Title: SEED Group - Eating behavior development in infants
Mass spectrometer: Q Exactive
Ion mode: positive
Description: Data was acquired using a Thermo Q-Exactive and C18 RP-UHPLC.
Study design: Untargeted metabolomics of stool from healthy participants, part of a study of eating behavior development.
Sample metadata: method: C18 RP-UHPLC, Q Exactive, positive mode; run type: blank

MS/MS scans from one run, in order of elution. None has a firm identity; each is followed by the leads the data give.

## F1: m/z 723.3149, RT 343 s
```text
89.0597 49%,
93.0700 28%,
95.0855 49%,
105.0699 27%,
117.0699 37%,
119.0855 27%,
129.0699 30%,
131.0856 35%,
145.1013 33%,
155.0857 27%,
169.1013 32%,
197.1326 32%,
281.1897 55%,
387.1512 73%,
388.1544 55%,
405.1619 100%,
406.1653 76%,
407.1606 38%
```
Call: Low-mass fragments fit 169.1013 C13H13+, 155.0857 C12H11+, 145.1013 C11H13+, 131.0856 C10H11+, 129.0699 C10H9+, 119.0855 C9H11+, 117.0699 C9H9+, 105.0699 C8H9+, 95.0855 C7H11+, 93.0700 C7H9+, 89.0597 C4H9O2+. Possible markers: 89.0597 (polyethylene glycol unit). Candidate ion formulas, none certain: C35H51N2O12S+ (score 0.14, explains 100%).

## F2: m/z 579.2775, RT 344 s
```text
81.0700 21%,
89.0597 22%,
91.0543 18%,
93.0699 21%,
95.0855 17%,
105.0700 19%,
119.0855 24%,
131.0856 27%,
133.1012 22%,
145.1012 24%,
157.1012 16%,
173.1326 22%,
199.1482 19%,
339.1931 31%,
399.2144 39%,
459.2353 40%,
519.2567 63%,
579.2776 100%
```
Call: Tentative composition C28H44NaO11+. (p = 0.59).
Peaks: 81.0700: C6H9+; 89.0597: C4H9O2+; 91.0543: C7H7+; 93.0699: C7H9+; 95.0855: C7H11+; 105.0700: C8H9+; 119.0855: C9H11+; 131.0856: C10H11+; 145.1012: C11H13+; 157.1012: C12H13+; 173.1326: C13H17+; 199.1482: C15H19+; 339.1931: C20H28NaO3+; 399.2144: C22H32NaO5+; 459.2353: C24H36NaO7+; 519.2567: C26H40NaO9+ (C2H4O2 lost); 579.2776: C28H44NaO11+ (precursor)

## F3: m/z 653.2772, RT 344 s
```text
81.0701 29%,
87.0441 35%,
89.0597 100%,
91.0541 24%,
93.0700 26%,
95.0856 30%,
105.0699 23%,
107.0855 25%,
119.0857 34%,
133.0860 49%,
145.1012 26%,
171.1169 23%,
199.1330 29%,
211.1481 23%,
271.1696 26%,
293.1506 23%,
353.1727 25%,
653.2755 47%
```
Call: Low-mass fragments fit 171.1169 C13H15+, 145.1012 C11H13+, 119.0857 C9H11+, 107.0855 C8H11+, 105.0699 C8H9+, 95.0856 C7H11+, 93.0700 C7H9+, 91.0541 C7H7+, 89.0597 C4H9O2+, 87.0441 C4H7O2+, 81.0701 C6H9+. Possible markers: 91.0541 (benzyl or tropylium), 89.0597 (polyethylene glycol unit). Candidate ion formulas, none certain: C25H50O17P+ (score 0.14, explains 100%); C30H46NaO14+ (score 0.09, explains 100%).

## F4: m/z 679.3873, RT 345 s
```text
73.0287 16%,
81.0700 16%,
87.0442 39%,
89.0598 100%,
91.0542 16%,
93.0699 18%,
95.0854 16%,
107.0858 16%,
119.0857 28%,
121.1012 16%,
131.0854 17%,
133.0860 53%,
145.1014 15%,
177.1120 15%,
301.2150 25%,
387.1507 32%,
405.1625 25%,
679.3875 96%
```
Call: Low-mass fragments fit 145.1014 C11H13+, 131.0854 C10H11+, 121.1012 C9H13+, 119.0857 C9H11+, 107.0858 C8H11+, 95.0854 C7H11+, 93.0699 C7H9+, 91.0542 C7H7+, 89.0598 C4H9O2+, 87.0442 C4H7O2+, 81.0700 C6H9+, 73.0287 C3H5O2+. Possible markers: 91.0542 (benzyl or tropylium), 89.0598 (polyethylene glycol unit).

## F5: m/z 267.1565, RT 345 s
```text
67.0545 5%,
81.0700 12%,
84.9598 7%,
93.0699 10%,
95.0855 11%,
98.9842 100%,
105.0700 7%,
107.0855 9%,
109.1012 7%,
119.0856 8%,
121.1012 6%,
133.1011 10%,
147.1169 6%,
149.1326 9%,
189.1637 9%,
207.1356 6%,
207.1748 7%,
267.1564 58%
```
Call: Tentative composition C13H24NaO4+. (p = 0.59).
Peaks: 67.0545: C5H7+; 81.0700: C6H9+; 93.0699: C7H9+; 95.0855: C7H11+; 105.0700: C8H9+; 107.0855: C8H11+; 109.1012: C8H13+; 119.0856: C9H11+; 121.1012: C9H13+; 147.1169: C11H15+; 149.1326: C11H17+; 207.1356: C11H20NaO2+ (C2H4O2 lost); 267.1564: C13H24NaO4+ (precursor)

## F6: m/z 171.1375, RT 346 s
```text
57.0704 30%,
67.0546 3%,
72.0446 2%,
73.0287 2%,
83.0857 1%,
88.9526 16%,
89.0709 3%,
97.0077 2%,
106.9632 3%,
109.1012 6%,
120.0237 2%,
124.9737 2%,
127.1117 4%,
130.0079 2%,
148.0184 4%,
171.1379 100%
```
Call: [M+H-H2O]+ of C10H20O3; a weak lead is 2-hydroxyethyl octanoate, CCCCCCCC(=O)OCCO or something close to it. (p = 0.51).
Structure candidates for C10H20O3 [M+H-H2O]+, most likely first: 2-hydroxyethyl octanoate, CCCCCCCC(=O)OCCO: 0.28; other: 0.72
Peaks: 57.0704: C4H9+; 67.0546: C5H7+; 73.0287: C3H5O2+ (C7H14 lost); 83.0857: C6H11+ (C4H8O2 lost); 109.1012: C8H13+ (C2H6O2 lost); 127.1117: C8H15O+ (C2H4O lost); 171.1379: C10H19O2+ (precursor)

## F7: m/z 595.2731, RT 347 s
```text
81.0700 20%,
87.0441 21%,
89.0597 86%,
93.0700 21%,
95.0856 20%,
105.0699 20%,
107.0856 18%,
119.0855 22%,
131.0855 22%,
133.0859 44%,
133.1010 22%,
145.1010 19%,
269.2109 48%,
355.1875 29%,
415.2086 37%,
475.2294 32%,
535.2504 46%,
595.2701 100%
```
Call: Tentative composition C28H44NaO12+. This ion alone may not settle the call. (p = 0.75).
Peaks: 81.0700: C6H9+; 87.0441: C4H7O2+; 89.0597: C4H9O2+; 93.0700: C7H9+; 95.0856: C7H11+; 105.0699: C8H9+; 107.0856: C8H11+; 119.0855: C9H11+; 131.0855: C10H11+; 145.1010: C11H13+; 269.2109: C16H29O3+; 355.1875: C20H28NaO4+; 415.2086: C22H32NaO6+; 475.2294: C24H36NaO8+; 535.2504: C26H40NaO10+ (C2H4O2 lost); 595.2701: C28H44NaO12+ (precursor)

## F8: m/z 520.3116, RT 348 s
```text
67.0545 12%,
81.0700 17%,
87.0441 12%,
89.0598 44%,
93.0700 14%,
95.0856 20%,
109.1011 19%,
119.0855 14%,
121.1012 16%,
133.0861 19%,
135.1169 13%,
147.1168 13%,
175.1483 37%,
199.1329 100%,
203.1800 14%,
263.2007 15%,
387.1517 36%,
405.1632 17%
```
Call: Ion C25H46NO10+, likely [M+NH4]+ of C25H42O10; structure open. A better scan would help confirm this. (p = 0.72).
Peaks: 67.0545: C5H7+; 81.0700: C6H9+; 87.0441: C4H7O2+; 89.0598: C4H9O2+; 93.0700: C7H9+; 95.0856: C7H11+; 109.1011: C8H13+; 119.0855: C9H11+; 121.1012: C9H13+; 135.1169: C10H15+; 147.1168: C11H15+; 175.1483: C13H19+; 199.1329: C11H19O3+; 203.1800: C15H23+; 263.2007: C17H27O2+

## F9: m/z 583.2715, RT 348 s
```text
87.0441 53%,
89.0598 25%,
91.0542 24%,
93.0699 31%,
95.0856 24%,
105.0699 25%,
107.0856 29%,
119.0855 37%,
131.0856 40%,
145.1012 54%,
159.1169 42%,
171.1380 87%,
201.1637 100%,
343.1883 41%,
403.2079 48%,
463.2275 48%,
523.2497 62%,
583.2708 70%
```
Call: Ion C27H44NaO12+, likely [M+Na]+ of C27H44O12; structure open. This ion alone may not settle the call. (p = 0.80).
Peaks: 87.0441: C4H7O2+; 89.0598: C4H9O2+; 91.0542: C7H7+; 93.0699: C7H9+; 95.0856: C7H11+; 105.0699: C8H9+; 107.0856: C8H11+; 119.0855: C9H11+; 131.0856: C10H11+; 145.1012: C11H13+; 159.1169: C12H15+; 171.1380: C10H19O2+; 201.1637: C15H21+; 343.1883: C19H28NaO4+; 403.2079: C21H32NaO6+; 583.2708: C27H44NaO12+ (precursor)

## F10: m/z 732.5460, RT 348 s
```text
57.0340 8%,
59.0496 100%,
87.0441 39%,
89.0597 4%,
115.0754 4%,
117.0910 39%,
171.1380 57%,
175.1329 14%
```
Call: [M+NH4]+ of C36H74O13, probably PPG (12), CC(O)COC(C)COC(C)COC(C)COC(C)COC(C)COC(C)COC(C)COC(C)COC(C)COC(C)COC(C)CO. (p = 0.86).
Structure candidates for C36H74O13 [M+NH4]+, most likely first: PPG (12), CC(O)COC(C)COC(C)COC(C)COC(C)COC(C)COC(C)COC(C)COC(C)COC(C)COC(C)COC(C)CO: 0.86; other: 0.14
Peaks: 57.0340: C3H5O+; 59.0496: C3H7O+; 87.0441: C4H7O2+; 89.0597: C4H9O2+ from *COC(C)CO; 115.0754: C6H11O2+; 117.0910: C6H13O2+; 171.1380: C10H19O2+; 175.1329: C9H19O3+

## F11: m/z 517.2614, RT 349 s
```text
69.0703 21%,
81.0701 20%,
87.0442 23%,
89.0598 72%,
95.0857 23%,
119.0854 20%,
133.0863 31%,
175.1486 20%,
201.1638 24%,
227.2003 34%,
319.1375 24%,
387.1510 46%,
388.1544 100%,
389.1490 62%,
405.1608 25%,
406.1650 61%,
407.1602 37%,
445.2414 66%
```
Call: Low-mass fragments fit 119.0854 C9H11+, 95.0857 C7H11+, 89.0598 C4H9O2+, 87.0442 C4H7O2+, 81.0701 C6H9+, 69.0703 C5H9+. Possible markers: 89.0598 (polyethylene glycol unit).

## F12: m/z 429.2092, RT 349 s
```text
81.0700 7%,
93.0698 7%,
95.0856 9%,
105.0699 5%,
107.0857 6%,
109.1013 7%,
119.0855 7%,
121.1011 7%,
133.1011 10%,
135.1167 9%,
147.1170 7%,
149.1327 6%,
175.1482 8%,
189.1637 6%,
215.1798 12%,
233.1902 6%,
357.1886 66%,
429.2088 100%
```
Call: Candidate ion formulas, none certain: C25H33O4S+ (score 0.78, explains 100%); C19H34NaO9+ (score 0.15, explains 100%). The first would be C25H32O4S as [M+H]+. Assuming C25H33O4S+: peaks explained: 357.1886 C22H29O2S+, 233.1902 C16H25O+, 215.1798 C16H23+, 189.1637 C14H21+, 175.1482 C13H19+, 149.1327 C11H17+, 147.1170 C11H15+, 135.1167 C10H15+, 121.1011 C9H13+, 119.0855 C9H11+, 109.1013 C8H13+, 107.0857 C8H11+, 105.0699 C8H9+, 95.0856 C7H11+, 93.0698 C7H9+, 81.0700 C6H9+.

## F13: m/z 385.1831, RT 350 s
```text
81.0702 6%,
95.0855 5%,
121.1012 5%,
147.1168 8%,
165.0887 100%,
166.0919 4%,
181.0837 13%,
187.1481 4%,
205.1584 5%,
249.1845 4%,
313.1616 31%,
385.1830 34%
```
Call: Low-mass fragments fit 147.1168 C11H15+, 121.1012 C9H13+, 81.0702 C6H9+. Candidate ion formulas, none certain: C17H30NaO8+ (score 0.22, explains 96%).

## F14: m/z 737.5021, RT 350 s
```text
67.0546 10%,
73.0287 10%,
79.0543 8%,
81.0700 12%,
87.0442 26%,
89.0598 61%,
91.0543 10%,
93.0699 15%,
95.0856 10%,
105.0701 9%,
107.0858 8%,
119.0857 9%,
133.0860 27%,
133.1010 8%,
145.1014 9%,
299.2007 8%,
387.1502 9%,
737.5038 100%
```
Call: [M+Na]+ of C36H74O13, probably PPG (12), CC(O)COC(C)COC(C)COC(C)COC(C)COC(C)COC(C)COC(C)COC(C)COC(C)COC(C)COC(C)CO. This ion alone may not settle the call. (p = 0.80).
Peaks: 67.0546: C5H7+; 73.0287: C3H5O2+; 79.0543: C6H7+; 81.0700: C6H9+; 87.0442: C4H7O2+; 89.0598: C4H9O2+ from *COC(C)CO; 91.0543: C7H7+; 93.0699: C7H9+; 95.0856: C7H11+; 105.0701: C8H9+; 107.0858: C8H11+; 119.0857: C9H11+; 145.1014: C11H13+; 299.2007: C20H27O2+; 387.1502: C14H27O12+; 737.5038: C36H74NaO13+ (precursor)

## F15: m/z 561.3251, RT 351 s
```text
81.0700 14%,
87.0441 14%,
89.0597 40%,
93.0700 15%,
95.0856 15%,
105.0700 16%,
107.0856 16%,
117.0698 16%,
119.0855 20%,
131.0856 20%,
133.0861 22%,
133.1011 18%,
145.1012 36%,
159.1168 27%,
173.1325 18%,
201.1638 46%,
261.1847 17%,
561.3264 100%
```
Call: Tentative composition C26H50NaO11+. This ion alone may not settle the call. (p = 0.65).
Peaks: 81.0700: C6H9+; 87.0441: C4H7O2+; 89.0597: C4H9O2+; 93.0700: C7H9+; 95.0856: C7H11+; 105.0700: C8H9+; 107.0856: C8H11+; 117.0698: C9H9+; 119.0855: C9H11+; 131.0856: C10H11+; 145.1012: C11H13+; 159.1168: C12H15+; 173.1325: C13H17+; 201.1638: C15H21+; 261.1847: C17H25O2+; 561.3264: C26H50NaO11+ (precursor)
